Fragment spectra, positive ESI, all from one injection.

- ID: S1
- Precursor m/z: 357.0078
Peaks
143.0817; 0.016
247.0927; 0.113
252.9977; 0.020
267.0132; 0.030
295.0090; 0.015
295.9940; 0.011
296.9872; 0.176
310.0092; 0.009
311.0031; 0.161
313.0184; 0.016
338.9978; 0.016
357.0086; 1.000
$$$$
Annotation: Neutral losses: CH2O2 to 311.0031, C2H4O2 to 296.9872. No confident formula. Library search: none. Elutes at 2.2 min.

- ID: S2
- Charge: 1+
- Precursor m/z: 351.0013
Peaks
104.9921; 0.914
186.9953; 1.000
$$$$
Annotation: Likely salt cluster ion: C8H12O8Na5+. (p = 0.97). Elutes at 2.6 min.

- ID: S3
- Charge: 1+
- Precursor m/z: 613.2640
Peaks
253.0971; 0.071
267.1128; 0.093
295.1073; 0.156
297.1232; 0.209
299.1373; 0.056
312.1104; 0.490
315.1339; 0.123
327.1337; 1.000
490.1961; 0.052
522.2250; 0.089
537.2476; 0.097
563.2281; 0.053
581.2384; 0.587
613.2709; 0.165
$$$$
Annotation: Ion C34H37N4O7+, likely [M+H]+ of C34H36N4O7; structure open. Likely class: Tetrapyrroles and derivatives. (p = 0.82). Elutes at 2.4 min.
Peaks: 253.0971 C15H13N2O2+; 267.1128 C16H15N2O2+; 295.1073 C17H15N2O3+; 297.1232 C17H17N2O3+; 299.1373 C17H19N2O3+; 312.1104 C17H16N2O4+•; 315.1339 C17H19N2O4+; 327.1337 C18H19N2O4+; 490.1961 C27H28N3O6+ (loss of C7H9NO); 537.2476 C32H33N4O4+ (loss of C2H4O3); 563.2281 C33H31N4O5+ (loss of CH6O2); 581.2384 C33H33N4O6+ (loss of CH4O); 613.2709 C34H37N4O7+ precursor

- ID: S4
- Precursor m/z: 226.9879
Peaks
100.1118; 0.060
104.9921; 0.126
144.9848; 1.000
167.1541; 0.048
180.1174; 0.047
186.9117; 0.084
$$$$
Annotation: Likely inorganic or metal-containing ion. (p = 0.80). Elutes at 2.7 min.

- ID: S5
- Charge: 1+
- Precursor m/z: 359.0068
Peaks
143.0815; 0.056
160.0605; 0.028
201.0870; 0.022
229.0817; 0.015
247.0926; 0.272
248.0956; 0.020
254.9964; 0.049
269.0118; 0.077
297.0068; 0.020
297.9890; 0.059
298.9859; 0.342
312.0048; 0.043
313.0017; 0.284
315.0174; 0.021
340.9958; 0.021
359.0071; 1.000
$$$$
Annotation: Neutral losses: CH2O2 to 313.0017, C2H4O2 to 298.9859. No confident formula. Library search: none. Elutes at 2.2 min.

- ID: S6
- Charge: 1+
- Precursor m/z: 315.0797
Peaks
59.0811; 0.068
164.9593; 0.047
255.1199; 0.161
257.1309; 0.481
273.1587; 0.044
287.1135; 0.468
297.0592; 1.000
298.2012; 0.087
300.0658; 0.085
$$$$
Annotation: Tentative composition C10H16N2NaO8+. This ion alone may not settle the call. Much of the strong signal is not assigned to this ion. Elutes at 2.3 min.

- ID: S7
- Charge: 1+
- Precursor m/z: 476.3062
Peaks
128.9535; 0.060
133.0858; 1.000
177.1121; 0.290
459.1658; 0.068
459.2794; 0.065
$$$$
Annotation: [M+NH4]+ of C20H42O11, probably decaethylene glycol, OCCOCCOCCOCCOCCOCCOCCOCCOCCOCCO. (p = 0.85). Elutes at 2.5 min.
Peaks: 133.0858 C6H13O3+; 177.1121 C8H17O4+; 459.2794 C20H43O11+ (loss of NH3)
Candidates for C20H42O11 [M+NH4]+, with the chance of each: decaethylene glycol, OCCOCCOCCOCCOCCOCCOCCOCCOCCOCCO: 0.85; other: 0.15

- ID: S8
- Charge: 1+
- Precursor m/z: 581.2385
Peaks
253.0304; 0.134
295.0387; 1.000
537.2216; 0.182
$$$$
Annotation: Tentative composition C33H33N4O6+. Likely class: Tetrapyrroles and derivatives. A better scan would help confirm this. (p = 0.73). Elutes at 2.4 min.
Peaks: 537.2216 C32H31N3O5+•

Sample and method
Organism: Homo sapiens
MS platform: LTQ Velos ETD
Method: LC-MS/MS lipidomics positive mode
Clinical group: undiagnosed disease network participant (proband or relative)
Material: blood plasma
Dataset: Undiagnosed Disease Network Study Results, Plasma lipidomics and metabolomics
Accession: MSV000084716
